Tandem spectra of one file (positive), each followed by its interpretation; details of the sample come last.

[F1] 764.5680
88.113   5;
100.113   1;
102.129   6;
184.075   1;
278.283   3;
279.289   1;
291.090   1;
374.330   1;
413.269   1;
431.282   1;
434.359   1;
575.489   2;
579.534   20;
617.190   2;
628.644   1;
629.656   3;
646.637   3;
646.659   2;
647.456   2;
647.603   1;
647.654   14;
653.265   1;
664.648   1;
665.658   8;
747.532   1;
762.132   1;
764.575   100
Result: Small ions: 102.129 C6H16N+, 88.113 C5H14N+. tR 9.0 min.

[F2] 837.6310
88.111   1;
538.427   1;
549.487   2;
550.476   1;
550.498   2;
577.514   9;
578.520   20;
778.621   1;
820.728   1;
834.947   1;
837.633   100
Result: Ion formula probably C51H90KO6+. tR 9.7 min.
Fragment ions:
  837.633 C51H90KO6+ precursor
  578.520 C39H71K+•
  577.514 C39H70K+
  549.487 C35H65O4+

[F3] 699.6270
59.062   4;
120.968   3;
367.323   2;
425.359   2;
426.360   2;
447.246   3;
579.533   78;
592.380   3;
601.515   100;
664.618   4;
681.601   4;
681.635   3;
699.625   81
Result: Likely inorganic or metal-containing ion. tR 9.3 min.

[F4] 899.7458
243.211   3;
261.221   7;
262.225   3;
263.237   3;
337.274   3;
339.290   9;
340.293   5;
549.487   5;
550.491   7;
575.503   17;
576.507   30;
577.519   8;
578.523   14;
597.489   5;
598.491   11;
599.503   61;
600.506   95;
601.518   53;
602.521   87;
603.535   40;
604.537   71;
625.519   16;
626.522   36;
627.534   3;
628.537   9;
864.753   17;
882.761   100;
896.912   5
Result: Ion formula probably C55H104KO6+. This ion alone may not settle the call. tR 10.3 min.

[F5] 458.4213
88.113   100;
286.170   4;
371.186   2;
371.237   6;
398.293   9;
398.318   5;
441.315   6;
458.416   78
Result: Small ions: 88.113 C5H14N+. Candidate ion formulas, none certain: C27H56NO4+ (score 0.51, explains 40%). tR 9.9 min.

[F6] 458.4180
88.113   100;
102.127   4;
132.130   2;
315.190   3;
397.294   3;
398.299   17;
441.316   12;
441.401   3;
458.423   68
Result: Small ions: 88.113 C5H14N+. Candidate ion formulas, none certain: C27H56NO4+ (score 0.38, explains 35%). tR 9.6 min.

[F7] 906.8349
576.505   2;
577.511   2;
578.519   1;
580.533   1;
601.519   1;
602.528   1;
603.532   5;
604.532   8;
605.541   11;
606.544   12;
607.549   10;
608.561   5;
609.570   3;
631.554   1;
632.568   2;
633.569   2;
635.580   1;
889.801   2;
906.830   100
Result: Ion formula probably C57H110NO6+. The selected precursor is its M+2 isotope peak. tR 10.7 min.

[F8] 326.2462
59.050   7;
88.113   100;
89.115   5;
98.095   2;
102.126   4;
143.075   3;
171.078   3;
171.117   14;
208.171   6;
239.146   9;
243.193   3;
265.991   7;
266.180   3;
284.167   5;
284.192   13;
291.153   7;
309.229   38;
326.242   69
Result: Small ions: 88.113 C5H14N+. tR 8.1 min.

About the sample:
Species: Homo sapiens
This injection: clinical group: scleroderma, low risk of PAH; method: reversed-phase LC-MS, positive mode, QTOF; material: plasma; treatment: peak exercise
Project: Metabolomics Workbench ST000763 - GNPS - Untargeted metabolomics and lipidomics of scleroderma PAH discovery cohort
